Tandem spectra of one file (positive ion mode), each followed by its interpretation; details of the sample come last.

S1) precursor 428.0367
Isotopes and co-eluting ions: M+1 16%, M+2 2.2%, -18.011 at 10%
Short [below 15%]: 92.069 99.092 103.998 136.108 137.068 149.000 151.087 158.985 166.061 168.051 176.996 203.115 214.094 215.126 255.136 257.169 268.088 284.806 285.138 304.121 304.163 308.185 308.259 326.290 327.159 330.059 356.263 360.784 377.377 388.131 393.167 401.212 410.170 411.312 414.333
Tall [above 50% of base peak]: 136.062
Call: Main product ions: 330.059 C10H13N5O6P+, 268.088 C6H14N5O7+, 103.998 C2H2NO4+, 92.069 C3H10NO2+. [M+H]+ of C10H15N5O10P2; a weak lead is Adenosine 3',5'-diphosphate, Nc1ncnc2c1ncn2C1OC(COP(=O)(O)O)C(OP(=O)(O)O)C1O or something close to it. RT = 874 s CE 15.
Possible structures for C10H15N5O10P2 [M+H]+ (probability): Adenosine 5'-diphosphate, Nc1ncnc2c1ncn2C1OC(COP(=O)(O)OP(=O)(O)O)C(O)C1O 6%; Adenosine 3',5'-diphosphate, Nc1ncnc2c1ncn2C1OC(COP(=O)(O)O)C(OP(=O)(O)O)C1O 4%; adenosine-2'-5'-diphosphate, Nc1ncnc2c1ncn2C1OC(COP(=O)(O)O)C(O)C1OP(=O)(O)O 3%; something else 87%

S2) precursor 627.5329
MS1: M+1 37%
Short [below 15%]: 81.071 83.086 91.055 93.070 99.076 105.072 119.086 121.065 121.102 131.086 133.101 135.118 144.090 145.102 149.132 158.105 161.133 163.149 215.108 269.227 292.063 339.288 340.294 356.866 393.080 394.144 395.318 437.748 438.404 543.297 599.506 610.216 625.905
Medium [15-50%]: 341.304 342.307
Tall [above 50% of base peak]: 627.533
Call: Ion formula probably C41H71O4+. This scan alone may not settle the call. RT = 785 s CE 15.

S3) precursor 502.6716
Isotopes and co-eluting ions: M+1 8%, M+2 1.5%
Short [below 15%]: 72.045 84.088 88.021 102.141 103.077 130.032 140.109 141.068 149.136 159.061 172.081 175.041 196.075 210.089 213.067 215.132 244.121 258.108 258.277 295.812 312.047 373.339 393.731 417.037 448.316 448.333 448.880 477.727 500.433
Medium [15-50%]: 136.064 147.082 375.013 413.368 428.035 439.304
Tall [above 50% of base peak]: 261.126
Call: Likely multiply charged ion. Another ion of the same compound would help confirm this. RT = 627 s CE 15.

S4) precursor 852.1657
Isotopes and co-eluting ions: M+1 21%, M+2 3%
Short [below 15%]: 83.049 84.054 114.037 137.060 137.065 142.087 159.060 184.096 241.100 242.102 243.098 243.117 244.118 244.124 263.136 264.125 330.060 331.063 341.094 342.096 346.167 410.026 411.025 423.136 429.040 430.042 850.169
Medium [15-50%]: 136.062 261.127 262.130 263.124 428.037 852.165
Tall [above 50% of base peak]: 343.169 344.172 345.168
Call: [M+H]+ of C26H42N7O17P3S; a weak lead is 3-methylcrotonyl-coa, CC(C)=CC(=O)SCCNC(=O)CCNC(=O)C(O)C(C)(C)COP(=O)(O)OP(=O)(O)OCC1OC(n2cnc3c(N)ncnc32)C(O)C1OP(=O)(O)O or something close to it. What was isolated is the M+2 isotope of that ion. RT = 371 s CE 15.

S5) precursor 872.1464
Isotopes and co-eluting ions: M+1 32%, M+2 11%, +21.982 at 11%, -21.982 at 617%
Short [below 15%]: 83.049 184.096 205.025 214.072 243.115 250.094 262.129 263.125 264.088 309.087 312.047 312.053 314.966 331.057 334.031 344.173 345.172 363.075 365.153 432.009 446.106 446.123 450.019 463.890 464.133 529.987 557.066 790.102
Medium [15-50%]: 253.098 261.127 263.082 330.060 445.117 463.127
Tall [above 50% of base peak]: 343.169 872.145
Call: Ion C26H42N7NaO17P3S+, likely [M+Na]+ of C26H42N7O17P3S; structure open. RT = 368 s CE 15.
Possible structures for C26H42N7O17P3S [M+Na]+ (probability): 3-methylcrotonyl-coa, CC(C)=CC(=O)SCCNC(=O)CCNC(=O)C(O)C(C)(C)COP(=O)(O)OP(=O)(O)OCC1OC(n2cnc3c(N)ncnc32)C(O)C1OP(=O)(O)O 12%; something else 88%

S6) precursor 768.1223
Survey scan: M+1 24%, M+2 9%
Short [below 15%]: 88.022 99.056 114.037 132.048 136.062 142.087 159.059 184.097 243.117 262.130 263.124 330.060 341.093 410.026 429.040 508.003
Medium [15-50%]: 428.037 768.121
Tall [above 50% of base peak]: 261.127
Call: Ion C21H37N7O16P3S+, likely [M+H]+ of C21H36N7O16P3S; structure open. RT = 372 s CE 15.
Possible structures for C21H36N7O16P3S [M+H]+ (probability): Coenzyme a, CC(C)(COP(=O)(O)OP(=O)(O)OCC1OC(n2cnc3c(N)ncnc32)C(O)C1OP(=O)(O)O)C(O)C(=O)NCCC(=O)NCCS 30%; something else 70%

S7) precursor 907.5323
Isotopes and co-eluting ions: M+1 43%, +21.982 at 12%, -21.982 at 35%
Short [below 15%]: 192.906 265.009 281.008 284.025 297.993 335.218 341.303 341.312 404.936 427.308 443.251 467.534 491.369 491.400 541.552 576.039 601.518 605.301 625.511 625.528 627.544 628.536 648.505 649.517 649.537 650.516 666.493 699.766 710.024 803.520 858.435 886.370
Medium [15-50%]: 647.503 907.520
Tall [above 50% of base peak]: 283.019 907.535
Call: Probably PI 38:5, C47H81O13P, as [M+Na]+. RT = 862 s CE 15.

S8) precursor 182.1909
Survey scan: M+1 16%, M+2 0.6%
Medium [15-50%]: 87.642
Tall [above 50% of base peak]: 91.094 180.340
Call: Ion formula probably C12H24N+. This scan alone may not settle the call. Much of the strong signal is not assigned to this ion. RT = 496 s CE 15.

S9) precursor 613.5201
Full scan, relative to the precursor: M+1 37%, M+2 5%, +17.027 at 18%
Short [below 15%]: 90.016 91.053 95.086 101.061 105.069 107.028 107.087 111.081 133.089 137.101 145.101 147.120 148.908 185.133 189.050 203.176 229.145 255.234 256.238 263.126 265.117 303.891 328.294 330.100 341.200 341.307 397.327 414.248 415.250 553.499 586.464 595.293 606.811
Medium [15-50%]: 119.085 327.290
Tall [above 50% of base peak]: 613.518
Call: Mass differences fit C2H4O2 to 553.499. Formula: undetermined. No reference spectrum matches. RT = 838 s CE 15.

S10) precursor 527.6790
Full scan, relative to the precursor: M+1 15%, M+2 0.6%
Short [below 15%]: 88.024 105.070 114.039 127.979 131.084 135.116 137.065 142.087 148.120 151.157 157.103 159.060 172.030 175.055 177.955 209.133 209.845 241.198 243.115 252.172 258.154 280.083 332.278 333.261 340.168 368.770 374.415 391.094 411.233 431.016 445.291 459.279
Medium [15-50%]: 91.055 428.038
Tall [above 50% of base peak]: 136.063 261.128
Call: Likely multiply charged ion. Another ion of the same compound would help confirm this. RT = 639 s CE 15.

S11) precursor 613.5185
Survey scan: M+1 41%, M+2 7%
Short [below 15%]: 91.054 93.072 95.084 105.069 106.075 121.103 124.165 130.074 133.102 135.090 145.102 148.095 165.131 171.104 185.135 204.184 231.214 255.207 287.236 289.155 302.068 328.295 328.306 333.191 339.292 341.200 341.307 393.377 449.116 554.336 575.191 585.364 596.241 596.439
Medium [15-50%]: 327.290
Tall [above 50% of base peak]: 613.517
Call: Assigned ions: 327.290 C20H39O3+, 133.102 C10H13+. Ion formula probably C40H69O4+. RT = 859 s CE 15.

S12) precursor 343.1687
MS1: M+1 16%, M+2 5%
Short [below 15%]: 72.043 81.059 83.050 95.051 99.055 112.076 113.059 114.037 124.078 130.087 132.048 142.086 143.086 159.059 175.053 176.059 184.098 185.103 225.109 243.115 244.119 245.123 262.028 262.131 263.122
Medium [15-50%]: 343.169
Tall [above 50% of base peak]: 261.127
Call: Candidate ion formulas, none certain: C16H27N2O4S+ (score 0.28, explains 93%). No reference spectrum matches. RT = 372 s CE 15.

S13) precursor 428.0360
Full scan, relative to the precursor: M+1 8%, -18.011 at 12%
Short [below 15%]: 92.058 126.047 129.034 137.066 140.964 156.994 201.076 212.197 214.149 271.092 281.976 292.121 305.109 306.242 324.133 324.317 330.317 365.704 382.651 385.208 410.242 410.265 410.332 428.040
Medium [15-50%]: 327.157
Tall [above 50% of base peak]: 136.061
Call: Ion formula probably C10H16N5O10P2+. RT = 639 s CE 15.
Possible structures for C10H15N5O10P2 [M+H]+ (probability): Adenosine 5'-diphosphate, Nc1ncnc2c1ncn2C1OC(COP(=O)(O)OP(=O)(O)O)C(O)C1O 22%; something else 78%

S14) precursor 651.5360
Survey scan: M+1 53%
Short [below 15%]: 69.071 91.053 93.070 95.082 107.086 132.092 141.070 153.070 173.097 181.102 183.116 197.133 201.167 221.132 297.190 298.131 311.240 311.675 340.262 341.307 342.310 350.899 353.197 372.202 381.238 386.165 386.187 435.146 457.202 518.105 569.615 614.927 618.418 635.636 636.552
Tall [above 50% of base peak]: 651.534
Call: Formula: undetermined. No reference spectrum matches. RT = 864 s CE 15.

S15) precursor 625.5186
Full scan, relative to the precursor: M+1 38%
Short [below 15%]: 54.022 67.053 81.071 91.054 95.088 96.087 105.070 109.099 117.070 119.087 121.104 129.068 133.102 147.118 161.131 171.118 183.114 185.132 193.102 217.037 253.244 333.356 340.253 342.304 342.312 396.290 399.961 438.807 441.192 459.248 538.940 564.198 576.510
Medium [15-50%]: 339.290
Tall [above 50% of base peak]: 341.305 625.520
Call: Ion formula probably C41H69O4+. The call may need more than this one scan. RT = 723 s CE 15.

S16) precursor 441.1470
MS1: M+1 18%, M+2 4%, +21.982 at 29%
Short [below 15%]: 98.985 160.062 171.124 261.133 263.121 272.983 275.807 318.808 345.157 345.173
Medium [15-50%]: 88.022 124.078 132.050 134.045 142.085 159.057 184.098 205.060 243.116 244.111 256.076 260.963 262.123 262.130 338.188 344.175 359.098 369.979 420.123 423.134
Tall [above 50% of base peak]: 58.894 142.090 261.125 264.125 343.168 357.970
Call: Mass differences fit H2O to 423.134, H3PO4 to 343.168. Formula: undetermined. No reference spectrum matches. RT = 444 s CE 15.

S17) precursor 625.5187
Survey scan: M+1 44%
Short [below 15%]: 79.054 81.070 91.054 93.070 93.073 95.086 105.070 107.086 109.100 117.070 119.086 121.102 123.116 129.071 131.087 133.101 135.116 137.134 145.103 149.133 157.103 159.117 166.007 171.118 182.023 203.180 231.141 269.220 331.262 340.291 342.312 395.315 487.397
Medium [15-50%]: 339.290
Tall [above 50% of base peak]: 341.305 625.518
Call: Formula: undetermined. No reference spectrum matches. RT = 819 s CE 15.

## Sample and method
MS platform: Waters SYNAPT G2-S
